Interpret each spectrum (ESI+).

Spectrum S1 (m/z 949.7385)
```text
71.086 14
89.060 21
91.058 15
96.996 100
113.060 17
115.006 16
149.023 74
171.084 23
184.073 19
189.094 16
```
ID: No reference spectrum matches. Formula: undetermined. Low-mass fragments fit 89.060 C4H9O2+, 71.086 C5H11+. Observed at 54.7 min.

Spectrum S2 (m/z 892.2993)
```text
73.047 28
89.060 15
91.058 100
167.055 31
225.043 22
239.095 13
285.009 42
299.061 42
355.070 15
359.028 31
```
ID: Reads as siloxane background ion. Observed at 54.7 min.

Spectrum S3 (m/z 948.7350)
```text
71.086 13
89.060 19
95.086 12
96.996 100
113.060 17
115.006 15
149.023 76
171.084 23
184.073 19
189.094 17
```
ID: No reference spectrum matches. Formula: undetermined. Low-mass fragments fit 89.060 C4H9O2+, 71.086 C5H11+. Observed at 54.8 min.

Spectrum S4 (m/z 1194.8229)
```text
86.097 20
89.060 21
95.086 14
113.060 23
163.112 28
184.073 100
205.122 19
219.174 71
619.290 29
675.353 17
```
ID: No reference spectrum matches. Formula: undetermined. Low-mass fragments fit 89.060 C4H9O2+, 86.097 C5H12N+. Observed at 54.8 min.

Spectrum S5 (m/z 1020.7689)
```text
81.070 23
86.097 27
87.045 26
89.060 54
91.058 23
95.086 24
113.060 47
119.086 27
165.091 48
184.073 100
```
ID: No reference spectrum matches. Formula: undetermined. Low-mass fragments fit 89.060 C4H9O2+, 87.045 C4H7O2+, 86.097 C5H12N+, 81.070 C6H9+. Observed at 54.8 min.

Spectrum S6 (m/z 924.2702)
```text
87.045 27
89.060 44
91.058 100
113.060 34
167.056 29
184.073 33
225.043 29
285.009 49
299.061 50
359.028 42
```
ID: Reads as siloxane background ion. This scan alone may not settle the call. Observed at 54.7 min.

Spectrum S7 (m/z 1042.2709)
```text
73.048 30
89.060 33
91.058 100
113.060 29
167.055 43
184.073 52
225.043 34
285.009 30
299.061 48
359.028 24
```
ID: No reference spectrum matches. Formula: undetermined. Low-mass fragments fit 89.060 C4H9O2+. Observed at 54.8 min.

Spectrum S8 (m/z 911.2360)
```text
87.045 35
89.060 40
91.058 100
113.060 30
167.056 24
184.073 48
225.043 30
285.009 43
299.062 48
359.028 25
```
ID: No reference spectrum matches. Formula: undetermined. Low-mass fragments fit 89.060 C4H9O2+, 87.045 C4H7O2+. Observed at 54.6 min.

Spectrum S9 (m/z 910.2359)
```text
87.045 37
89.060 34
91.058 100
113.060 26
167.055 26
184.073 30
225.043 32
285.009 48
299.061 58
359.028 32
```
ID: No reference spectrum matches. Formula: undetermined. Low-mass fragments fit 89.060 C4H9O2+, 87.045 C4H7O2+. Observed at 54.7 min.

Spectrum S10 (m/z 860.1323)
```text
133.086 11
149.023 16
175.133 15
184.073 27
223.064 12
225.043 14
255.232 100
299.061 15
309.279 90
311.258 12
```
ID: Reads as siloxane background ion. This scan alone may not settle the call. Observed at 54.8 min.

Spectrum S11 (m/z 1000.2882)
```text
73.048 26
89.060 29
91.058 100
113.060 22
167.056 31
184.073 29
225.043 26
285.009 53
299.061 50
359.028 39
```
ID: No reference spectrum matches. Formula: undetermined. Low-mass fragments fit 89.060 C4H9O2+. Observed at 54.7 min.

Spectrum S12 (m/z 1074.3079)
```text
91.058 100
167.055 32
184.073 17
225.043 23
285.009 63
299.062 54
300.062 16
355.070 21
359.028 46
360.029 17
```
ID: Reads as siloxane background ion. Observed at 54.8 min.

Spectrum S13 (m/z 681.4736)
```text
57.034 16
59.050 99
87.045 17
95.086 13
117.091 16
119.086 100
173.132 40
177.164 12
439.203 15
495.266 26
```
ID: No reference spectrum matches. Formula: undetermined. Low-mass fragments fit 87.045 C4H7O2+, 59.050 C3H7O+, 57.034 C3H5O+. Observed at 54.8 min.

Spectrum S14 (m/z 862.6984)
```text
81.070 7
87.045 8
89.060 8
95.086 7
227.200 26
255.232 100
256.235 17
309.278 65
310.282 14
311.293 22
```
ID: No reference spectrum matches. Formula: undetermined. Low-mass fragments fit 89.060 C4H9O2+, 87.045 C4H7O2+, 81.070 C6H9+. Observed at 54.8 min.

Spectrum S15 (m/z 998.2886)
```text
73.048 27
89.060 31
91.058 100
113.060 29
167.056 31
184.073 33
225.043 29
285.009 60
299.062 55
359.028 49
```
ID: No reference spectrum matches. Formula: undetermined. Low-mass fragments fit 89.060 C4H9O2+. Observed at 54.8 min.

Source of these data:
Sample origin: Theonella swinhoei
MS platform: Q Exactive
Strain: yellow chemotype
Dataset: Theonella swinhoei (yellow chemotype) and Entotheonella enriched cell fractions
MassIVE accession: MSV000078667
